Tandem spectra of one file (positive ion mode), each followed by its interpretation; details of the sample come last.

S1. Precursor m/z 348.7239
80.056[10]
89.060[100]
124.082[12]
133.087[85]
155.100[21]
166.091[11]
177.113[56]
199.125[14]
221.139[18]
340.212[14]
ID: By mass alone: 89.060 C4H9O2+. Formula: undetermined. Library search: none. Observed at 3.1 min.

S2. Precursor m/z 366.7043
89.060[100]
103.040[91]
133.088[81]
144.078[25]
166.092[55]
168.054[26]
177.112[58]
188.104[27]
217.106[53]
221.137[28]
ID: By mass alone: 103.040 C4H7O3+, 89.060 C4H9O2+. Formula: undetermined. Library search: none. Observed at 3.1 min.

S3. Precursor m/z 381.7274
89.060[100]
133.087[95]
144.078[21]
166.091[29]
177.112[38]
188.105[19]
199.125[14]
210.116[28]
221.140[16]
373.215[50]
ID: By mass alone: 89.060 C4H9O2+. Formula: undetermined. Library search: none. Observed at 3.2 min.

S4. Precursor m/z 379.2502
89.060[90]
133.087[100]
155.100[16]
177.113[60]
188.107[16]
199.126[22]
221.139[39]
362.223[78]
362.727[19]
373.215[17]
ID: Tentative composition C22H35O5+. This scan alone may not settle the call. Observed at 3.1 min.

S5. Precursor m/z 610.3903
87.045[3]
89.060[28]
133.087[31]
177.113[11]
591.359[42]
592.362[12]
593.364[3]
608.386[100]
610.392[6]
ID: By mass alone: 89.060 C4H9O2+. Formula: undetermined. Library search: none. Observed at 3.0 min.

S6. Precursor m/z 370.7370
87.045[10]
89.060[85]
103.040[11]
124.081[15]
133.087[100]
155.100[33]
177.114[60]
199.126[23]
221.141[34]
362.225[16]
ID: By mass alone: 89.060 C4H9O2+. Formula: undetermined. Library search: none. Observed at 3.2 min.

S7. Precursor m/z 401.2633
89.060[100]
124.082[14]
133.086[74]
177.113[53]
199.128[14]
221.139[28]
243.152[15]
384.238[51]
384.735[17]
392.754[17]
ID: Tentative composition C20H37N2O6+. This scan alone may not settle the call. Observed at 3.2 min.
Assigned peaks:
89.060 = C4H9O2+
221.139 = C10H21O5+
384.238 = C20H34NO6+ (NH3 lost)

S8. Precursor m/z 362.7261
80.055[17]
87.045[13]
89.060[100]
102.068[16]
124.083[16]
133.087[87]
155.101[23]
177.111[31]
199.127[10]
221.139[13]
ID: By mass alone: 89.060 C4H9O2+. Formula: undetermined. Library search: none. Observed at 3.2 min.

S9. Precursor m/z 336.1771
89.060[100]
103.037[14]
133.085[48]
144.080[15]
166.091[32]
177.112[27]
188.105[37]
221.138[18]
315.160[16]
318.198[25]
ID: By mass alone: 144.080 C10H10N+, 89.060 C4H9O2+. Formula: undetermined. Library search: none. Observed at 3.1 min.

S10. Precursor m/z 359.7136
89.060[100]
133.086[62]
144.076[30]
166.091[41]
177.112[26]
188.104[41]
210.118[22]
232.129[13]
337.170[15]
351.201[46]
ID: By mass alone: 89.060 C4H9O2+. Formula: undetermined. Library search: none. Observed at 3.1 min.

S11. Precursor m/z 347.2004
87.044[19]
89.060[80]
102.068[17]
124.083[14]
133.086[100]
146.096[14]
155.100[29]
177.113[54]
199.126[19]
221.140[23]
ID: Probably not a sample metabolite as such: magnesium adduct ion, MgC18H31N2OS+. Observed at 3.1 min.

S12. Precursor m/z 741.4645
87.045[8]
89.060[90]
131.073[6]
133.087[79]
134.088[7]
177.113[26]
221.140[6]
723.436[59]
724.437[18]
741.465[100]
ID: By mass alone: 89.060 C4H9O2+. Formula: undetermined. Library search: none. Observed at 3.2 min.

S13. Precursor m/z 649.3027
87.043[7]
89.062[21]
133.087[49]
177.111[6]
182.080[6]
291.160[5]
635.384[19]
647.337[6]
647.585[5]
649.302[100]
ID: Formula: undetermined. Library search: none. Observed at 3.0 min.

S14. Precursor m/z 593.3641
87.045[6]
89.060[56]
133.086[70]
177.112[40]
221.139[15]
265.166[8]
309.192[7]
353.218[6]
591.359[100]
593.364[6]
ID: By mass alone: 89.060 C4H9O2+. Formula: undetermined. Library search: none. Observed at 3.0 min.

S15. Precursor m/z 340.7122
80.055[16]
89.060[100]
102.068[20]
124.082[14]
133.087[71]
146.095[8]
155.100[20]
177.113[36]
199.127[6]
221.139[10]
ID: By mass alone: 89.060 C4H9O2+. Formula: undetermined. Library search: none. Observed at 3.1 min.

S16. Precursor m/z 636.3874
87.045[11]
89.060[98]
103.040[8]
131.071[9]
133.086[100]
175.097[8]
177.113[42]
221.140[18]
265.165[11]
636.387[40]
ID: By mass alone: 131.071 C6H11O3+, 103.040 C4H7O3+, 89.060 C4H9O2+, 87.045 C4H7O2+. Formula: undetermined. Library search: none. Observed at 3.0 min.

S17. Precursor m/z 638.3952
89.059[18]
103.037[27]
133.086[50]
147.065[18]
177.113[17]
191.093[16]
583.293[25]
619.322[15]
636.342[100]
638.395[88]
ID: Tentative composition C27H60NO15+. Observed at 3.0 min.

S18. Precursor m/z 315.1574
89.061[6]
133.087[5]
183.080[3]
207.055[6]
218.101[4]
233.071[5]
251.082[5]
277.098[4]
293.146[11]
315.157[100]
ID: Tentative composition C19H23O4+. This scan alone may not settle the call. Observed at 3.0 min.

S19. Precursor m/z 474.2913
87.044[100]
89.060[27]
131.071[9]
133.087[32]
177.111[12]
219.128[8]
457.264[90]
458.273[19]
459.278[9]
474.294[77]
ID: Neutral losses: NH3 to 457.264. By mass alone: 131.071 C6H11O3+, 89.060 C4H9O2+, 87.044 C4H7O2+. Formula: undetermined. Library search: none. Observed at 3.0 min.

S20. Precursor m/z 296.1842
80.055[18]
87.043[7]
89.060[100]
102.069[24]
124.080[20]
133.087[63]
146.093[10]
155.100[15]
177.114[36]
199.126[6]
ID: Likely formula C16H25NO4 ([M+H]+, ion C16H26NO4+). This scan alone may not settle the call. Observed at 2.9 min.
Assigned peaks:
87.043 = C4H7O2+

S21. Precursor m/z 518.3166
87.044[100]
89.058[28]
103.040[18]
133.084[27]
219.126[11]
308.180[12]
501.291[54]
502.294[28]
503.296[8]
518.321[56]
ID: Neutral losses: NH3 to 501.291. By mass alone: 87.044 C4H7O2+. Formula: undetermined. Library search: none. Observed at 3.1 min.

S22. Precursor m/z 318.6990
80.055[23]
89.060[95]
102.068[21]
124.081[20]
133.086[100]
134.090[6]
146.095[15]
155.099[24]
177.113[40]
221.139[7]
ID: By mass alone: 89.060 C4H9O2+. Formula: undetermined. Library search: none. Observed at 3.0 min.

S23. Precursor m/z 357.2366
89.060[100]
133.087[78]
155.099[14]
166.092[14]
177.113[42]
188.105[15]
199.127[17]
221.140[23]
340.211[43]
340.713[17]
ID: Neutral losses: NH3 to 340.211. By mass alone: 89.060 C4H9O2+. Formula: undetermined. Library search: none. Observed at 3.1 min.

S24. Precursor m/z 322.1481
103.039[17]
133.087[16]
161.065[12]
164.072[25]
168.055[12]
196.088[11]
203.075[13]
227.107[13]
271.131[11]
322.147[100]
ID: By mass alone: 103.039 C4H7O3+. Formula: undetermined. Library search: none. Observed at 3.0 min.

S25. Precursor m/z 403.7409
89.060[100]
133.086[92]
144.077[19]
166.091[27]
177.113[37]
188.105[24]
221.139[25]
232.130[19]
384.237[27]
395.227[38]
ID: By mass alone: 89.060 C4H9O2+. Formula: undetermined. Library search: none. Observed at 3.2 min.

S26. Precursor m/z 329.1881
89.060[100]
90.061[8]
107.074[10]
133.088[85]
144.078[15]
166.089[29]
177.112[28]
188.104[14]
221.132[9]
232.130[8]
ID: Tentative composition C19H25N2O3+. This scan alone may not settle the call. Observed at 3.0 min.
Assigned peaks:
221.132 = C17H17+

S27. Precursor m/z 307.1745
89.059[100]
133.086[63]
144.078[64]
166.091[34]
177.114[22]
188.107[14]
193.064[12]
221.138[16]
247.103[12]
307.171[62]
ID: By mass alone: 89.059 C4H9O2+. Formula: undetermined. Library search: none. Observed at 2.9 min.

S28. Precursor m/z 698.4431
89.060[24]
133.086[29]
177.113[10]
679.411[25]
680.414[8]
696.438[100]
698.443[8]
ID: [M+NH4]+ of C30H62O16; best candidate, uncertain: HO-PEG15-OH, OCCOCCOCCOCCOCCOCCOCCOCCOCCOCCOCCOCCOCCOCCOCCO. What was isolated is the M+2 isotope of that ion. Observed at 3.1 min.

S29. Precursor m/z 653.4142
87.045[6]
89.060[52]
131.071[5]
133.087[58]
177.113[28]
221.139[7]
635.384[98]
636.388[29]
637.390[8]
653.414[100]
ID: By mass alone: 89.060 C4H9O2+, 87.045 C4H7O2+. Formula: undetermined. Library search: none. Observed at 3.0 min.

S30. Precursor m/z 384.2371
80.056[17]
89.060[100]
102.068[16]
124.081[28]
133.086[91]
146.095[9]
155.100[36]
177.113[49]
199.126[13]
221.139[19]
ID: Tentative composition C20H34NO6+. This scan alone may not settle the call. Observed at 3.2 min.
Assigned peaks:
89.060 = C4H9O2+
221.139 = C10H21O5+

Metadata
Species: Homo sapiens
Instrument: maXis
Preparation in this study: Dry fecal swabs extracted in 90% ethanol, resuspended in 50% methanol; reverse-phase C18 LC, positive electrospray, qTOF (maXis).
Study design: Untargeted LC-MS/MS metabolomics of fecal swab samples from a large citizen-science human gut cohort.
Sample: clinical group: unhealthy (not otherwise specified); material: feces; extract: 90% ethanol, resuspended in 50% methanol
Project: AmericanGut3K dataset
Accession: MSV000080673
